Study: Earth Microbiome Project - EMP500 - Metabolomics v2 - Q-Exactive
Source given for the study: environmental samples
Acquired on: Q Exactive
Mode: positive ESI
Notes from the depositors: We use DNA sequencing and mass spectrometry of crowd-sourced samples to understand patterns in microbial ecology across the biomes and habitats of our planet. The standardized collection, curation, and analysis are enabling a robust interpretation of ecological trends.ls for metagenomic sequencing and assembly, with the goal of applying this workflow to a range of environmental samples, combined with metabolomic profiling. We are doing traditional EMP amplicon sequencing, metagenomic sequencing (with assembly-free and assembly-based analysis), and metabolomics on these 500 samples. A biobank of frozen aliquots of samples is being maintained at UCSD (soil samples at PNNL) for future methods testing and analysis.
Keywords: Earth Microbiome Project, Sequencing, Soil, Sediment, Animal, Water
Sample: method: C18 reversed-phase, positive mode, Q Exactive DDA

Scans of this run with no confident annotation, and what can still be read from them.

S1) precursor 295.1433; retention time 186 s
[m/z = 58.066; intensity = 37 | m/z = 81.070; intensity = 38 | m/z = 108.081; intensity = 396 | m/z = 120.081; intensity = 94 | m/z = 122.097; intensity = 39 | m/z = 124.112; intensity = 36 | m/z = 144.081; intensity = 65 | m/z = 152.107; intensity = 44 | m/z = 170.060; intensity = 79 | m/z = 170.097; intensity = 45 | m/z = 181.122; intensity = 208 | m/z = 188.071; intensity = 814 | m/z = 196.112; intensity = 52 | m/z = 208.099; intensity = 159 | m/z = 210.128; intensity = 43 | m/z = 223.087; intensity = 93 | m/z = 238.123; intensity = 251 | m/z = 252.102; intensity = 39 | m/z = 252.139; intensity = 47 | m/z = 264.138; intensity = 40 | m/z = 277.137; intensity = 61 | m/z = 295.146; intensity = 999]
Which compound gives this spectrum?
C18H19N2O2+; most likely C18H18N2O2 as [M+H]+. No structure assigned. A better scan would help confirm this. Confidence 0.79.
Chance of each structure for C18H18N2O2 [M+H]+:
0.16 O=C(CNCCc1ccc(O)cc1)c1c[nH]c2ccccc12 (in silico)
0.84 other
Assigned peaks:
295.146 C18H19N2O2+ precursor
252.139 C17H18NO+ loss of HNCO
252.102 C16H14NO2+ loss of C2H5N
238.123 C16H16NO+ loss of C2H3NO
223.087 C14H11N2O+ loss of C4H8O
210.128 C15H16N+ loss of C3H3NO2
208.099 C14H12N2+•
196.112 C14H14N+ loss of C4H5NO2
188.071 C11H10NO2+
170.097 C12H12N+
170.060 C11H8NO+
152.107 C9H14NO+
144.081 C10H10N+
124.112 C8H14N+
122.097 C8H12N+
120.081 C8H10N+
108.081 C7H10N+
81.070 C6H9+
58.066 C3H8N+

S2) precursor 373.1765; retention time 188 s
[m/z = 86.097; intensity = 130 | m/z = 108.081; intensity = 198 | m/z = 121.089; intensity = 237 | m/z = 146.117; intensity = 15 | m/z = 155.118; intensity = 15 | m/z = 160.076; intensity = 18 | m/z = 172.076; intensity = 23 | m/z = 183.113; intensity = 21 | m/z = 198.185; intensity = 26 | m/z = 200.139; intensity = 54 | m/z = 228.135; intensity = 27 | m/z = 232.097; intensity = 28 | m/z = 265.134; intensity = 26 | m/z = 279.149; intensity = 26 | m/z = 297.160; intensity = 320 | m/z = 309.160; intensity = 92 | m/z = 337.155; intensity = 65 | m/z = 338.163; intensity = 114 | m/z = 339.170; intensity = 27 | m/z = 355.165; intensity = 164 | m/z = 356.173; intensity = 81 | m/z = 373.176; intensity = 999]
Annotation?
Ion formula probably C20H25N2O5+. Confidence 0.70.
Assigned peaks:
373.176 C20H25N2O5+ precursor
356.173 C20H24N2O4+•
355.165 C20H23N2O4+ loss of H2O
338.163 C20H22N2O3+•
337.155 C20H21N2O3+ loss of 2 H2O
309.160 C19H21N2O2+ loss of CH2O2 + H2O
297.160 C18H21N2O2+ loss of C2H4O3
279.149 C18H19N2O+ loss of C2H6O4
265.134 C17H17N2O+
232.097 C13H14NO3+
183.113 C9H15N2O2+
172.076 C11H10NO+
160.076 C10H10NO+
155.118 C8H15N2O+
146.117 C7H16NO2+
108.081 C7H10N+
86.097 C5H12N+

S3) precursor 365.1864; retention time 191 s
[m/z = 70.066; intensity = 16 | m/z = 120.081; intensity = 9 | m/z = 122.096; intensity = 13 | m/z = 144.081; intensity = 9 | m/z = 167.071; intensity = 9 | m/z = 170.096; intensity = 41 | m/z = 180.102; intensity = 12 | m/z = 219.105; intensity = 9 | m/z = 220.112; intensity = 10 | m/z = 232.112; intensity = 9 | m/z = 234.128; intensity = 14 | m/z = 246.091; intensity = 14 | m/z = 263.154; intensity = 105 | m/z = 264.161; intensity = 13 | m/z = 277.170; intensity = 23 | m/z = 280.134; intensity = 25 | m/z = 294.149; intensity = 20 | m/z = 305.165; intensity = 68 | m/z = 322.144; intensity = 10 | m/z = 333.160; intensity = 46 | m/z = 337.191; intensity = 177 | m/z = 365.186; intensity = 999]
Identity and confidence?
Ion formula probably C22H25N2O3+. Confidence 0.82.
Chance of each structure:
0.17 CC=C1C[N+]2(C)CCC34C(=Nc5ccccc53)C2CC1C4(C=O)C(=O)OC as [M]+ (in silico)
0.04 CC=CC12CCN3CCC4(C(=Nc5ccccc54)C3C1)C2(C=O)C(=O)OC as [M+H]+
0.79 other
Assigned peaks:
365.186 C22H25N2O3+ precursor
337.191 C21H25N2O2+ loss of CO
333.160 C21H21N2O2+ loss of CH4O
322.144 C20H20NO3+ loss of C2H5N
305.165 C20H21N2O+ loss of C2H4O2
294.149 C19H20NO2+ loss of C3H5NO
280.134 C18H18NO2+ loss of C4H7NO
277.170 C19H21N2+ loss of C3H4O3
263.154 C18H19N2+
246.091 C17H12NO+
234.128 C17H16N+
232.112 C17H14N+
220.112 C16H14N+
180.102 C10H14NO2+
170.096 C12H12N+
167.071 C9H11O3+
144.081 C10H10N+
122.096 C8H12N+
120.081 C8H10N+
70.066 C4H8N+

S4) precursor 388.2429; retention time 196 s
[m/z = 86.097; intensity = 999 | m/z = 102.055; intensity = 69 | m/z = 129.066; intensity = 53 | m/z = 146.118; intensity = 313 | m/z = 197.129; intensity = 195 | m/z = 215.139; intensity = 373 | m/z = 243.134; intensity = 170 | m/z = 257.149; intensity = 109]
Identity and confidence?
By mass alone: 146.118 C7H16NO2+, 129.066 C5H9N2O2+, 102.055 C4H8NO2+, 86.097 C5H12N+. Possible markers: 86.097 (leucine or isoleucine immonium).

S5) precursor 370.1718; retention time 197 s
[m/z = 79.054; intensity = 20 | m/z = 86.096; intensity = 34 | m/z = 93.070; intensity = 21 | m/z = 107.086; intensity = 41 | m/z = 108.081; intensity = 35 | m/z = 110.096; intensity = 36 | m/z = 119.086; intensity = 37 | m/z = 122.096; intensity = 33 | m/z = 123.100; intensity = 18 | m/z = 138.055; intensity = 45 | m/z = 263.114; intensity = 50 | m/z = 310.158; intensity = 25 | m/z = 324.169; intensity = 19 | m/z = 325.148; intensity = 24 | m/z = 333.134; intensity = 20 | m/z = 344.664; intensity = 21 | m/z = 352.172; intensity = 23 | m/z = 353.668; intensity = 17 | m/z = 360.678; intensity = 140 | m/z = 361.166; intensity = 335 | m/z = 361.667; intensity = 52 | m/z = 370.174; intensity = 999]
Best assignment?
By mass alone: 138.055 C7H8NO2+, 122.096 C8H12N+, 119.086 C9H11+, 110.096 C7H12N+, 108.081 C7H10N+, 107.086 C8H11+, 93.070 C7H9+, 86.096 C5H12N+, 79.054 C6H7+.

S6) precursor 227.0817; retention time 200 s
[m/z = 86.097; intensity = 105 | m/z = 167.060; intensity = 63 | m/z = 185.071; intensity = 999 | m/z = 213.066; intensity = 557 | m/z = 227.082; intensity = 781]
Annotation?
[M+H]+ of C13H10N2O2; best candidate, uncertain: methyl 9H-pyrido[3,4-b]indole-3-carboxylate, COC(=O)c1cc2c(cn1)[nH]c1ccccc12. Confidence 0.62.
Chance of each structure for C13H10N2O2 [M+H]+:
0.62 methyl 9H-pyrido[3,4-b]indole-3-carboxylate, COC(=O)c1cc2c(cn1)[nH]c1ccccc12
0.12 COC(=O)c1nccc2c1[nH]c1ccccc12
0.26 other
Assigned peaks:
227.082 C13H11N2O2+ precursor
213.066 C12H9N2O2+ loss of CH2
185.071 C11H9N2O+ loss of C2H2O
167.060 C11H7N2+ loss of C2H4O2

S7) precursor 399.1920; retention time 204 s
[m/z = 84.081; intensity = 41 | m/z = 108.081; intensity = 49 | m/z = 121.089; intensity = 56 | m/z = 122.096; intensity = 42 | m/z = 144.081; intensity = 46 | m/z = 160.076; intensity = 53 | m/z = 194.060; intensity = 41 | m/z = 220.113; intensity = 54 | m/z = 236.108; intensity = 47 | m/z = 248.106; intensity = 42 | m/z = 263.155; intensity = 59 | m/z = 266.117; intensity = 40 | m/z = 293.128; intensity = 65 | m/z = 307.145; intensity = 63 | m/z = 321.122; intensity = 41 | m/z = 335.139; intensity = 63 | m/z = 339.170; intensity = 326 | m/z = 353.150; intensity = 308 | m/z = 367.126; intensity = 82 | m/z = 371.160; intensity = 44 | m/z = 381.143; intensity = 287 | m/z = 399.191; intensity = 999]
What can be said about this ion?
C22H27N2O5+; most likely C22H26N2O5 as [M+H]+. No structure assigned. A better scan would help confirm this. Confidence 0.79.
Chance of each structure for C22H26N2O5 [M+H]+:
0.16 O=C(C=Cc1ccc(O)c(O)c1)NCCCCNC(=O)CCc1ccc(O)cc1 (in silico)
0.84 other
Assigned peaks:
399.191 C22H27N2O5+ precursor
371.160 C20H23N2O5+ loss of C2H4
353.150 C20H21N2O4+ loss of C2H6O
339.170 C20H23N2O3+ loss of C2H4O2
335.139 C20H19N2O3+ loss of C2H8O2
307.145 C19H19N2O2+ loss of C3H8O3
293.128 C18H17N2O2+
266.117 C17H16NO2+
263.155 C18H19N2+
220.113 C16H14N+
194.060 C13H8NO+
160.076 C10H10NO+
144.081 C10H10N+
122.096 C8H12N+
108.081 C7H10N+
84.081 C5H10N+

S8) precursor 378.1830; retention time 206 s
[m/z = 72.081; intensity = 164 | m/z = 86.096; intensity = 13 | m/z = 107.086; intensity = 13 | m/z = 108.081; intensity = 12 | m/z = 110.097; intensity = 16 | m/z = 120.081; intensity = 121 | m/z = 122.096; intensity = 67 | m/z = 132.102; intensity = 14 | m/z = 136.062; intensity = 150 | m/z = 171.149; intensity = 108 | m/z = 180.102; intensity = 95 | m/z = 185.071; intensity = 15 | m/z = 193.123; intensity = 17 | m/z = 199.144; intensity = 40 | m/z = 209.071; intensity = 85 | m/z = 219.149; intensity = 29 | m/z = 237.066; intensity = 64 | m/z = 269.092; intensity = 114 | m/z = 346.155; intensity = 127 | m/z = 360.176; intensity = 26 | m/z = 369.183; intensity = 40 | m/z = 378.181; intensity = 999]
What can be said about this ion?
By mass alone: 171.149 C9H19N2O+, 136.062 C5H6N5+, 132.102 C6H14NO2+, 122.096 C8H12N+, 120.081 C8H10N+, 110.097 C7H12N+, 108.081 C7H10N+, 107.086 C8H11+, 86.096 C5H12N+, 72.081 C4H10N+. Possible markers: 136.062 (protonated adenine), 120.081 (phenylalanine immonium).

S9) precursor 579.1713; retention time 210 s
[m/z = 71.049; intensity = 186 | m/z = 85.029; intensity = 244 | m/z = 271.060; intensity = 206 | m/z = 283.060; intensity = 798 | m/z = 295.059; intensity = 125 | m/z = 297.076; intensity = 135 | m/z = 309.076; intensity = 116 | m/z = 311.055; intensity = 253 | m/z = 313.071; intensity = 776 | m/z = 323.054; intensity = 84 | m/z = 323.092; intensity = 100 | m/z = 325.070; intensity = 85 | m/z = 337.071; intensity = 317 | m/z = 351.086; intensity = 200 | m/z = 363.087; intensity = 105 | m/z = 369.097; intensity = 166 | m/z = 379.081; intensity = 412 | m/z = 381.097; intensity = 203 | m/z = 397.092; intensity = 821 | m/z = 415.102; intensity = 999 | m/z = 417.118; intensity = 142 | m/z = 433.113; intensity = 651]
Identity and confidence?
[M+H]+ of C27H30O14; a weak lead is isovitexin 2''-O-rhamnoside, CC1OC(OC2C(c3c(O)cc4oc(-c5ccc(O)cc5)cc(=O)c4c3O)OC(CO)C(O)C2O)C(O)C(O)C1O or something close to it. Confidence 0.67.
Assigned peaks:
433.113 C21H21O10+
417.118 C21H21O9+
415.102 C21H19O9+
397.092 C21H17O8+
381.097 C21H17O7+
369.097 C20H17O7+
351.086 C20H15O6+
337.071 C19H13O6+
325.070 C18H13O6+
323.092 C19H15O5+
323.054 C18H11O6+
313.071 C17H13O6+
311.055 C17H11O6+
309.076 C18H13O5+
297.076 C17H13O5+
283.060 C16H11O5+
271.060 C15H11O5+
85.029 C4H5O2+
71.049 C4H7O+

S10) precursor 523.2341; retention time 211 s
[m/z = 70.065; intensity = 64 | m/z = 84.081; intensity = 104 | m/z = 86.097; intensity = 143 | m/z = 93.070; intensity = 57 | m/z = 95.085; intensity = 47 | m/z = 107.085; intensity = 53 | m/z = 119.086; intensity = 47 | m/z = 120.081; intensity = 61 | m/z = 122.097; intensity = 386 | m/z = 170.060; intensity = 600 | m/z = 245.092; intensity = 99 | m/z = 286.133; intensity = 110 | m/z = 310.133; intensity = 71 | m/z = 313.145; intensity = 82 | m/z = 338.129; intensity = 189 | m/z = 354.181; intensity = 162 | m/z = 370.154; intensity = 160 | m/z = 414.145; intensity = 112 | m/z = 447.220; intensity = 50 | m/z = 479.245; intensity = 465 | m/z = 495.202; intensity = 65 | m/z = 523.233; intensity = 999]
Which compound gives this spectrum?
C31H31N4O4+; most likely C31H30N4O4 as [M+H]+. No structure assigned. Confidence 0.76.
Assigned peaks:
523.233 C31H31N4O4+ precursor
495.202 C29H27N4O4+ loss of C2H4
479.245 C30H31N4O2+ loss of CO2
414.145 C24H20N3O4+
370.154 C23H20N3O2+
354.181 C20H24N3O3+
338.129 C22H16N3O+
313.145 C20H17N4+
286.133 C19H16N3+
245.092 C13H13N2O3+
170.060 C11H8NO+
122.097 C8H12N+
120.081 C8H10N+
119.086 C9H11+
107.085 C8H11+
95.085 C7H11+
93.070 C7H9+
86.097 C5H12N+
84.081 C5H10N+
70.065 C4H8N+

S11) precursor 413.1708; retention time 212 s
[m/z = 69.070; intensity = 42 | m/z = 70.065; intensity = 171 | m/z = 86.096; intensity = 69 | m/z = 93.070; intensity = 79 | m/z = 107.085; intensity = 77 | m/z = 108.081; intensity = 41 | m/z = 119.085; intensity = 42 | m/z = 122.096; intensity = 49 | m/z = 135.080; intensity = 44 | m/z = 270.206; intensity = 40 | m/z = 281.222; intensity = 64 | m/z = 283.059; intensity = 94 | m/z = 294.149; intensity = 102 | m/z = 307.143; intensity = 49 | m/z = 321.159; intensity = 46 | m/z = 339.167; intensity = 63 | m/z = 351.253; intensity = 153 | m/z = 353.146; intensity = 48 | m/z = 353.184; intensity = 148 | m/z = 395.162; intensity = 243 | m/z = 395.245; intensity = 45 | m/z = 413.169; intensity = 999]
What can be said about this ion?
By mass alone: 135.080 C9H11O+, 122.096 C8H12N+, 108.081 C7H10N+, 107.085 C8H11+, 93.070 C7H9+, 86.096 C5H12N+, 70.065 C4H8N+, 69.070 C5H9+. Possible markers: 70.065 (proline immonium).

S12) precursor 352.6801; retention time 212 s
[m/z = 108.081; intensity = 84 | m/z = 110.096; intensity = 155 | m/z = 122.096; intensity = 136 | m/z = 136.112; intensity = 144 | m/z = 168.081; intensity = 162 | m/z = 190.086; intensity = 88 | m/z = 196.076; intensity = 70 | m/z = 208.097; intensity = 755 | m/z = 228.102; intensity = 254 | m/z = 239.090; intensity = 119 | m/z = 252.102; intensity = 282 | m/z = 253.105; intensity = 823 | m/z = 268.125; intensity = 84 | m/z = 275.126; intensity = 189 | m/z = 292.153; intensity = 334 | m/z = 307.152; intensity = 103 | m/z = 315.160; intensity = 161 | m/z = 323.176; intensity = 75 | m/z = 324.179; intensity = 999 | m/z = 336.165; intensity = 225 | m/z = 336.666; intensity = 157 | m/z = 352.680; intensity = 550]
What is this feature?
By mass alone: 136.112 C9H14N+, 122.096 C8H12N+, 110.096 C7H12N+, 108.081 C7H10N+.

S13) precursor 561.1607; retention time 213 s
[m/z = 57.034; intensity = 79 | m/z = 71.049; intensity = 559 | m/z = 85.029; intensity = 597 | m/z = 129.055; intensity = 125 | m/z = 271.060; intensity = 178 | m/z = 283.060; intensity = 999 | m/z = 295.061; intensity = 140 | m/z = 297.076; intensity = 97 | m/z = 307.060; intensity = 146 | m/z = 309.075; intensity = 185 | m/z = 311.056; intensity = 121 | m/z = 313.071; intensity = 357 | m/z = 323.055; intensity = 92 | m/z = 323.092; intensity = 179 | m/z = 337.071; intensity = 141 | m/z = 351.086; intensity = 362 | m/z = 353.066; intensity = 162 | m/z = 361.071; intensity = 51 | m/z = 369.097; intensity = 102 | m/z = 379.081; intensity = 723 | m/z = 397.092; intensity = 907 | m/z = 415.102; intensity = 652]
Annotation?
Likely cassiaoccidentalin A, CC1OC(c2c(O)cc3oc(-c4ccc(O)cc4)cc(=O)c3c2O)C(OC2OC(C)C(O)C(O)C2O)C(=O)C1O or a close isomer (C27H28O13, [M+H]+). Class: Flavonoids. Confidence 0.89.
Chance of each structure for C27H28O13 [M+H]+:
0.16 cassiaoccidentalin A, CC1OC(c2c(O)cc3oc(-c4ccc(O)cc4)cc(=O)c3c2O)C(OC2OC(C)C(O)C(O)C2O)C(=O)C1O
0.04 CC1OC(c2c(O)cc(O)c3c(=O)cc(-c4ccc(O)cc4)oc23)C(OC2OC(C)C(O)C(O)C2O)C(=O)C1O
0.80 other
Assigned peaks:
415.102 C21H19O9+
397.092 C21H17O8+
379.081 C21H15O7+
369.097 C20H17O7+
353.066 C19H13O7+
351.086 C20H15O6+
337.071 C19H13O6+
323.092 C19H15O5+
323.055 C18H11O6+
313.071 C17H13O6+
311.056 C17H11O6+
309.075 C18H13O5+
307.060 C18H11O5+
297.076 C17H13O5+
295.061 C17H11O5+
283.060 C16H11O5+
271.060 C15H11O5+
129.055 C6H9O3+
85.029 C4H5O2+
71.049 C4H7O+
57.034 C3H5O+

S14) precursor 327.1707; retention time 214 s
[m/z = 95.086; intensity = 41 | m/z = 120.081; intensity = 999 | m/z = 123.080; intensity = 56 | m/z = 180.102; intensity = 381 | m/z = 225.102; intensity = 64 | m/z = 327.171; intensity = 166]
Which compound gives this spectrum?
Likely COC(=O)C(Cc1ccccc1)NC(=O)C(N)Cc1ccccc1 or a close isomer (C19H22N2O3, [M+H]+). Class: Carboxylic acids and derivatives. Confidence 0.76.
Chance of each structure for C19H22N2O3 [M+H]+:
0.76 COC(=O)C(Cc1ccccc1)NC(=O)C(N)Cc1ccccc1
0.24 other
Assigned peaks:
327.171 C19H23N2O3+ precursor
225.102 C14H13N2O+
180.102 C10H14NO2+
123.080 C8H11O+
120.081 C8H10N+
95.086 C7H11+

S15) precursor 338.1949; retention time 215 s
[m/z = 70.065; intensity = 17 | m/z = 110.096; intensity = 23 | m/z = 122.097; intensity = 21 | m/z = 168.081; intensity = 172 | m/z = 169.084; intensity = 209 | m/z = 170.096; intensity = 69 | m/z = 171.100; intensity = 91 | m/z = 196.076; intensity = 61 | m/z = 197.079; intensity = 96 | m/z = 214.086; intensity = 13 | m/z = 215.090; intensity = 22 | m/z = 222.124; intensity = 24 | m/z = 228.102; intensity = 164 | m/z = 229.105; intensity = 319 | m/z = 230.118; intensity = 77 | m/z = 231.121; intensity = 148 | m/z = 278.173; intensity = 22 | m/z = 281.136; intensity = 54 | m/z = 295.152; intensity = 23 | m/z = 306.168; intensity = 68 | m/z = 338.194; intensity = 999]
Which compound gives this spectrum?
The ion is C21H25N2O2+. What was isolated is the M+1 isotope of that ion.

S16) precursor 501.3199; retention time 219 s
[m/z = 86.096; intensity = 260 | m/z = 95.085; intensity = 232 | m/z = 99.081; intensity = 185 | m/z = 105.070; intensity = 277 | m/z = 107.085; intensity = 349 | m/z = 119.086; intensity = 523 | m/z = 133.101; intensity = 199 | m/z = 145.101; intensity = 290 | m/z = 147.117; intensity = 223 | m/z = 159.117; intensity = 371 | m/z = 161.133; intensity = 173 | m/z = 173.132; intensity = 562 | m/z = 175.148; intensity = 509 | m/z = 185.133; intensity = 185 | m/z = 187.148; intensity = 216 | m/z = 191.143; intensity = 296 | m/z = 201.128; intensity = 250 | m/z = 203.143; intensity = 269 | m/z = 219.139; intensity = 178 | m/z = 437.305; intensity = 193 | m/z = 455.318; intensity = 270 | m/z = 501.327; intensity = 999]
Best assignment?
By mass alone: 173.132 C13H17+, 161.133 C12H17+, 159.117 C12H15+, 145.101 C11H13+, 119.086 C9H11+, 107.085 C8H11+, 105.070 C8H9+, 99.081 C6H11O+, 95.085 C7H11+, 86.096 C5H12N+. Possible markers: 86.096 (leucine or isoleucine immonium).

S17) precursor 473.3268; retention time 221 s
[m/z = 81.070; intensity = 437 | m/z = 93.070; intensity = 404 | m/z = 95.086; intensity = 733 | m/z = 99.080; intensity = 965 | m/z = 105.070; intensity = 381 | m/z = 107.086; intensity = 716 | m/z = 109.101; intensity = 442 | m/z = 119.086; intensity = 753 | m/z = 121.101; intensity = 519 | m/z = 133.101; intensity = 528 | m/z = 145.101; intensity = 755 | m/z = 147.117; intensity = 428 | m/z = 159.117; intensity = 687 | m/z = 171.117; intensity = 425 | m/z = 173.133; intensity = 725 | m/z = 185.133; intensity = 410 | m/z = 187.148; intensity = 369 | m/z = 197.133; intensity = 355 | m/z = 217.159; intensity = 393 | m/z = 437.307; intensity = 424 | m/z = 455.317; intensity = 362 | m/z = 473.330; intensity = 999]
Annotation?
Losses from the precursor: H2O to 455.317, 2 H2O to 437.307. By mass alone: 173.133 C13H17+, 171.117 C13H15+, 159.117 C12H15+, 145.101 C11H13+, 119.086 C9H11+, 109.101 C8H13+, 107.086 C8H11+, 105.070 C8H9+, 99.080 C6H11O+, 95.086 C7H11+, 93.070 C7H9+, 81.070 C6H9+.

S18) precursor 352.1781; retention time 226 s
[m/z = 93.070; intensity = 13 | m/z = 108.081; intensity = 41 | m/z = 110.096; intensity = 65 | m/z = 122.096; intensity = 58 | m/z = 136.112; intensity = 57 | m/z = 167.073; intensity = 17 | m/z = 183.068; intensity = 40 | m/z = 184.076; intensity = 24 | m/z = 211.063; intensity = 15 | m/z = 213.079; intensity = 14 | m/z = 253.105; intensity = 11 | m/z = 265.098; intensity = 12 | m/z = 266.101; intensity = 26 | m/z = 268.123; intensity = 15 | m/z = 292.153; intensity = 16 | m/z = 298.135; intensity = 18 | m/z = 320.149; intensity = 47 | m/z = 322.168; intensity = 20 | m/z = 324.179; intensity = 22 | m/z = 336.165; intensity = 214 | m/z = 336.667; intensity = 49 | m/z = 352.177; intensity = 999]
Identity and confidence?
By mass alone: 136.112 C9H14N+, 122.096 C8H12N+, 110.096 C7H12N+, 108.081 C7H10N+, 93.070 C7H9+.

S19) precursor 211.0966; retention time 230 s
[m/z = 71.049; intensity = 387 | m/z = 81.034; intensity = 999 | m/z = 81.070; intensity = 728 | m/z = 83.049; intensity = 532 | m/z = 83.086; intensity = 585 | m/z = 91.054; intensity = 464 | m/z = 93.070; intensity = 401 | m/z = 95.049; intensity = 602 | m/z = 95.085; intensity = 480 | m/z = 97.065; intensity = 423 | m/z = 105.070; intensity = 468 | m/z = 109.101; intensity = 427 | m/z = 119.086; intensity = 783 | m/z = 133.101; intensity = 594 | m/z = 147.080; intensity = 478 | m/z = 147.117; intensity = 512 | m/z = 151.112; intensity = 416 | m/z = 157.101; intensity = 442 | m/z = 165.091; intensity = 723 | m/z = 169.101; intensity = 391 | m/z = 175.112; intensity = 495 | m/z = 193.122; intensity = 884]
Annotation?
C11H15O4+; most likely C11H14O4 as [M+H]+. No structure assigned. Confidence 0.70.
Assigned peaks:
165.091 C10H13O2+ loss of CH2O2
147.080 C10H11O+ loss of CH2O2 + H2O
119.086 C9H11+ loss of C2H4O4
109.101 C8H13+
105.070 C8H9+
97.065 C6H9O+
95.085 C7H11+
95.049 C6H7O+
93.070 C7H9+
91.054 C7H7+
83.086 C6H11+
83.049 C5H7O+
81.070 C6H9+
81.034 C5H5O+
71.049 C4H7O+

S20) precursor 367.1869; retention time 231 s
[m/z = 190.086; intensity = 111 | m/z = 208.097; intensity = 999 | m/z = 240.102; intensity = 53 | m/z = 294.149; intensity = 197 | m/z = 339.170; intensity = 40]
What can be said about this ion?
Ion formula probably C18H27N2O6+. Confidence 0.76.
Assigned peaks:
240.102 C15H14NO2+
208.097 C11H14NO3+
190.086 C11H12NO2+

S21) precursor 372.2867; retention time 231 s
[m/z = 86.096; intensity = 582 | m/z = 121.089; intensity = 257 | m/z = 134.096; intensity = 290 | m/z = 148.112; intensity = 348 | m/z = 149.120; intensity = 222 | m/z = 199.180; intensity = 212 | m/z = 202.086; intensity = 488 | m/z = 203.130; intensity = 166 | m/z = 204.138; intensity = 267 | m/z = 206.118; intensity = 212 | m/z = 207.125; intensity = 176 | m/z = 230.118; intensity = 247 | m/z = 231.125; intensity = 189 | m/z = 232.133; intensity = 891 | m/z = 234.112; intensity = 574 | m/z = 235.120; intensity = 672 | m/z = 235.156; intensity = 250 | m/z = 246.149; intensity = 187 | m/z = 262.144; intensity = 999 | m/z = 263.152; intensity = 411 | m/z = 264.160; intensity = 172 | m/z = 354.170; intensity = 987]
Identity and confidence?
Ion formula probably C19H38N3O4+. A better scan would help confirm this.

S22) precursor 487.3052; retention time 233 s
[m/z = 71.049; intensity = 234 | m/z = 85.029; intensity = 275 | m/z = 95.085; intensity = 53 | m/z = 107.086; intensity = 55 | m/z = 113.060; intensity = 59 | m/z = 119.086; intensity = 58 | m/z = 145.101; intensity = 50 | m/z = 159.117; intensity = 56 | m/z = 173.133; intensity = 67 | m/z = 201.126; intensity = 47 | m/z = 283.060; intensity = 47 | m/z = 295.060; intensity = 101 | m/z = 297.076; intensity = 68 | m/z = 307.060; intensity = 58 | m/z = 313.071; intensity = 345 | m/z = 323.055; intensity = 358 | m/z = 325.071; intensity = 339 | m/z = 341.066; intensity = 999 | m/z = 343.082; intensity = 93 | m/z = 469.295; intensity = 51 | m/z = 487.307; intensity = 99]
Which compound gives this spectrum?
The ion is C29H43O6+. A better scan would help confirm this. Much of the strong signal is not assigned to this ion.
